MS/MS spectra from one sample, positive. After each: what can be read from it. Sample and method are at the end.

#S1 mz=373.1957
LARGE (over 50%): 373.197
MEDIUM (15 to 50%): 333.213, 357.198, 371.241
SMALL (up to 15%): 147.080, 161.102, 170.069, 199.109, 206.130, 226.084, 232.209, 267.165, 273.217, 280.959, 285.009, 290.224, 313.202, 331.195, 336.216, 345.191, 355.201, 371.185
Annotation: Ion formula C20H30NaO5+; adduct and structure open. This ion alone may not settle the call. Retention time: 4.6 min.

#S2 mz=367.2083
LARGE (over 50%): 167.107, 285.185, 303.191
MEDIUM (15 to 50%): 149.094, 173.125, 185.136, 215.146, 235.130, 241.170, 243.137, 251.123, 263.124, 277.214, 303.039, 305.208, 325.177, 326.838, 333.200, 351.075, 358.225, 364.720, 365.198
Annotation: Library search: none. No confident formula. Mass differences fit CH2O2 + H2O to 303.191. Retention time: 4.7 min.

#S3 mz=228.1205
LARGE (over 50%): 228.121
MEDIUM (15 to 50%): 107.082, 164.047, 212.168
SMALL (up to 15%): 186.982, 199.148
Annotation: Ion formula C9H19NNaO4+; adduct and structure open. This ion alone may not settle the call. Retention time: 4.7 min.

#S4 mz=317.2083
LARGE (over 50%): 271.208 [C19H27O+ (CH2O2 lost)], 317.210 [precursor]
MEDIUM (15 to 50%): 215.143 [C15H19O+], 256.266, 273.222 [C19H29O+ (CO2 lost)]
SMALL (up to 15%): 125.092, 161.137, 163.107, 171.118 [C13H15+], 193.118, 199.140, 201.162 [C15H21+], 209.126, 229.154, 253.200, 255.204, 272.208, 275.160, 299.203 [C20H27O2+ (H2O lost)], 300.293, 301.218, 315.193
Annotation: Likely formula C20H28O3 ([M+H]+, ion C20H29O3+). (p = 0.77). Retention time: 4.7 min.

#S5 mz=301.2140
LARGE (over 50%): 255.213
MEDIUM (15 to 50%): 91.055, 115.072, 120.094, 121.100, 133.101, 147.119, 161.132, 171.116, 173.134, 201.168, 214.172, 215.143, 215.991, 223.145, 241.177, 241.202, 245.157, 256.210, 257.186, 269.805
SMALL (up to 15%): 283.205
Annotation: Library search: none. No confident formula. Mass differences fit H2O to 283.205. Retention time: 4.7 min.

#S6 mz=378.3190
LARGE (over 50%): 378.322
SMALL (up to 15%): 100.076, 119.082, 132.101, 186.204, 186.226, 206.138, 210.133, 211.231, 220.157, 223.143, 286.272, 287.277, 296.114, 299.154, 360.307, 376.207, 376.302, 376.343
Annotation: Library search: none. Candidate ion formulas, none certain: C20H44NO5+, score 0.70. If right, neutral C20H43NO5, [M+H]+. If C20H44NO5+: assigned ions: 360.307 C20H42NO4+, 286.272 C17H36NO2+, 210.133 C8H20NO5+, 206.138 C9H20NO4+, 132.101 C6H14NO2+, 100.076 C5H10NO+. Retention time: 4.7 min.

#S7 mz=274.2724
LARGE (over 50%): 212.236 [C14H30N+ (C2H6O2 lost)], 274.274 [precursor]
SMALL (up to 15%): 105.054, 105.070, 121.103, 135.117, 160.123, 197.139, 213.242
Annotation: [M+H]+ of C16H35NO2; a weak lead is Lauryldiethanolamine, CCCCCCCCCCCCN(CCO)CCO or something close to it. Likely class: Organonitrogen compounds. (p = 0.66). Retention time: 4.8 min.
Candidates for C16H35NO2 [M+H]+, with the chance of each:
  Lauryldiethanolamine, CCCCCCCCCCCCN(CCO)CCO (0.66)
  other (0.34)

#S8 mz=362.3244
LARGE (over 50%): 362.326 [precursor]
MEDIUM (15 to 50%): 256.262 [C16H34NO+], 300.289 [C18H38NO2+ (C2H6O2 lost)]
SMALL (up to 15%): 80.944, 88.072, 102.092 [C5H12NO+], 123.115, 197.147, 207.013, 238.254, 254.155, 254.207, 257.265, 257.302, 300.327 [C19H42NO+ (CH2O3 lost)], 301.294, 315.187, 319.229, 338.176, 344.317 [C20H42NO3+ (H2O lost)], 351.112, 360.221
Annotation: [M+H]+ of C20H43NO4; a weak lead is 2-[2-[2-[2-(dodecylamino)ethoxy]ethoxy]ethoxy]ethanol, CCCCCCCCCCCCNCCOCCOCCOCCO or something close to it. This scan alone may not settle the call. (p = 0.66). Retention time: 4.8 min.
Candidates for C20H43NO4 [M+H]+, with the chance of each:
  2-[2-[2-[2-(dodecylamino)ethoxy]ethoxy]ethoxy]ethanol, CCCCCCCCCCCCNCCOCCOCCOCCO (0.66)
  other (0.34)

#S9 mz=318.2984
LARGE (over 50%): 318.301 [precursor]
MEDIUM (15 to 50%): 212.237 [C14H30N+]
SMALL (up to 15%): 193.122, 201.165, 213.240, 214.243, 255.211, 271.205, 273.221, 274.222, 289.219, 301.212
Annotation: Best ion formula, uncertain: C18H40NO3+. (p = 0.78). Retention time: 4.8 min.

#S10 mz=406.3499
LARGE (over 50%): 406.353 [precursor]
MEDIUM (15 to 50%): 300.289 [C18H38NO2+]
SMALL (up to 15%): 101.057, 146.113, 147.101, 176.128, 177.012, 179.107, 238.258, 301.292, 331.978, 341.235, 344.315 [C20H42NO3+ (C2H6O2 lost)], 345.200, 345.318, 346.201, 348.233, 348.274, 365.198, 388.246, 404.296, 404.331
Annotation: [M+H]+ of C22H47NO5; a weak lead is CCCCCCCCCCCCN(CCO)CCOCCOCCOCCO or something close to it. Likely class: Organonitrogen compounds. This scan alone may not settle the call. (p = 0.66). Retention time: 4.8 min.
Candidates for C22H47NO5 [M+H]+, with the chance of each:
  CCCCCCCCCCCCN(CCO)CCOCCOCCOCCO (0.66)
  other (0.34)

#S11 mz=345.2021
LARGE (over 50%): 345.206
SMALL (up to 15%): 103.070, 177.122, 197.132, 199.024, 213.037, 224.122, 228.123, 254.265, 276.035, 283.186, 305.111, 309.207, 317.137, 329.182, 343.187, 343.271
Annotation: Best ion formula, uncertain: C19H30NaO4+. This ion alone may not settle the call. Retention time: 4.8 min.

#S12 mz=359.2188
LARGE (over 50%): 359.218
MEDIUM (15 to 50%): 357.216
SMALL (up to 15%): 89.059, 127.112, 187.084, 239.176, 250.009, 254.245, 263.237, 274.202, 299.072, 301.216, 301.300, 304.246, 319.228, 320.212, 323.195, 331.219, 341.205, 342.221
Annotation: Ion formula C20H32NaO4+; adduct and structure open. This ion alone may not settle the call. Retention time: 4.8 min.

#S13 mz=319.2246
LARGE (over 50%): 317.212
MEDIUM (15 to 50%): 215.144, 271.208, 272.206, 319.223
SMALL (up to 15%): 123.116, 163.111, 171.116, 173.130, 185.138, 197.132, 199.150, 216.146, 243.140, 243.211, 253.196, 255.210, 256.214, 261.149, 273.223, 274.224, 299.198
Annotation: Likely formula C20H30O3 ([M+H]+, ion C20H31O3+). Retention time: 4.8 min.

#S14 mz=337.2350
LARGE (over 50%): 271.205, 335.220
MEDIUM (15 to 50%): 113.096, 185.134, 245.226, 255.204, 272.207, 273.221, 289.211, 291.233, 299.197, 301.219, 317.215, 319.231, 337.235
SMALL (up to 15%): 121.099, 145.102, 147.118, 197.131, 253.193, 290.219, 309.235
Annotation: Best ion formula, uncertain: C20H33O4+. Retention time: 4.9 min.

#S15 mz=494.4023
LARGE (over 50%): 494.405 [precursor]
MEDIUM (15 to 50%): 300.286 [C18H38NO2+]
SMALL (up to 15%): 89.059, 155.035 [C7H7O4+], 209.126, 218.142, 256.263 [C16H34NO+], 257.273, 277.141, 301.293, 344.310, 360.749, 375.261, 388.340 [C22H46NO4+], 389.350, 432.370 [C24H50NO5+ (C2H6O2 lost)], 453.161, 465.872, 476.049, 476.398 [C26H54NO6+ (H2O lost)], 478.335, 478.409
Annotation: Likely formula C26H55NO7 ([M+H]+, ion C26H56NO7+). This scan alone may not settle the call. (p = 0.73). Retention time: 4.9 min.

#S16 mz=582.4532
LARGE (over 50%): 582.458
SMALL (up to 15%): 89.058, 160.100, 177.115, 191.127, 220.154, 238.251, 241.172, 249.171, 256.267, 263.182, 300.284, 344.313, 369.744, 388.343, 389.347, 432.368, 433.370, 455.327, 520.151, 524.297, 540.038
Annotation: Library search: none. No confident formula. Low-mass fragments fit 89.058 C4H9O2+. Retention time: 4.9 min.

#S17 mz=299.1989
LARGE (over 50%): 299.202 [precursor]
SMALL (up to 15%): 95.085 [C7H11+], 109.102 [C8H13+], 119.085 [C9H11+], 121.103, 145.102 [C11H13+], 146.104, 147.118 [C11H15+], 151.116, 169.099 [C13H13+], 171.116 [C13H15+], 183.115 [C14H15+], 199.147 [C15H19+], 209.131 [C16H17+ (C4H10O2 lost)], 215.178 [C16H23+ (C4H4O2 lost)], 217.127, 239.181 [C18H23+ (C2H4O2 lost)], 253.198, 254.201, 255.212 [C19H27+ (CO2 lost)], 284.176, 285.178
Annotation: Best ion formula, uncertain: C20H27O2+. (p = 0.58). Retention time: 4.9 min.

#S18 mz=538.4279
LARGE (over 50%): 538.433 [precursor]
MEDIUM (15 to 50%): 212.237 [C14H30N+]
SMALL (up to 15%): 89.058, 103.076 [C5H11O2+], 179.136, 191.125, 205.142 [C10H21O4+], 213.238, 226.219 [C14H28NO+], 234.049, 254.146, 254.248 [C16H32NO+], 255.248, 256.270, 311.164, 339.090, 354.204, 364.236, 431.657, 467.802, 489.312, 536.418
Annotation: [M+H]+ of C28H59NO8; a weak lead is CCCCCCCCCCCCN(CCOCCOCCOCCO)CCOCCOCCOCCO or something close to it. This scan alone may not settle the call. (p = 0.69). Retention time: 5.0 min.
Candidates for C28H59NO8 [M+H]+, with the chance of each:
  CCCCCCCCCCCCN(CCOCCOCCOCCO)CCOCCOCCOCCO (0.69)
  other (0.31)

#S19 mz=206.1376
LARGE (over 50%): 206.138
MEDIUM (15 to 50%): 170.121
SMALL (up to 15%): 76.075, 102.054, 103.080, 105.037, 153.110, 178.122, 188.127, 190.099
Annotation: Ion formula C9H20NO4+; adduct and structure open. Retention time: 5.0 min.

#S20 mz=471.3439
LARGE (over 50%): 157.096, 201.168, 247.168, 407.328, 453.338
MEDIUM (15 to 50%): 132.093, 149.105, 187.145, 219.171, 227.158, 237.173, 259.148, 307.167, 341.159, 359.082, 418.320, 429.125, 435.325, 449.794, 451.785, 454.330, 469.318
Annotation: Best ion formula, uncertain: C30H47O4+. Much of the strong signal is not assigned to this ion. Retention time: 5.0 min.

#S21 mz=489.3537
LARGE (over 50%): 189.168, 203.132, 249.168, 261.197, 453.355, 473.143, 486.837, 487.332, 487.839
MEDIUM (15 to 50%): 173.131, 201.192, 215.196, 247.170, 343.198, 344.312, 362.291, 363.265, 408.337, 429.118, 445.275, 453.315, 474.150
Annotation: Best ion formula, uncertain: C30H49O5+. This scan alone may not settle the call. Much of the strong signal is not assigned to this ion. Retention time: 5.0 min.

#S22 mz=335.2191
LARGE (over 50%): 317.211 [C20H29O3+ (H2O lost)]
MEDIUM (15 to 50%): 271.203 [C19H27O+ (CH2O2 + H2O lost)], 318.216
SMALL (up to 15%): 157.101, 173.135, 174.132, 187.146, 190.009, 197.138, 213.165 [C16H21+], 215.145, 229.179, 247.173, 253.198 [C19H25+ (CH6O4 lost)], 255.206, 272.208, 273.221 [C19H29O+ (CH2O3 lost)], 289.213, 291.230 [C19H31O2+ (CO2 lost)], 299.201, 300.200, 319.211
Annotation: Likely formula C20H30O4 ([M+H]+, ion C20H31O4+). (p = 0.84). Retention time: 5.0 min.

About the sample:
Mass spectrometer: maXis
Run type: blank
Study: skin swabs
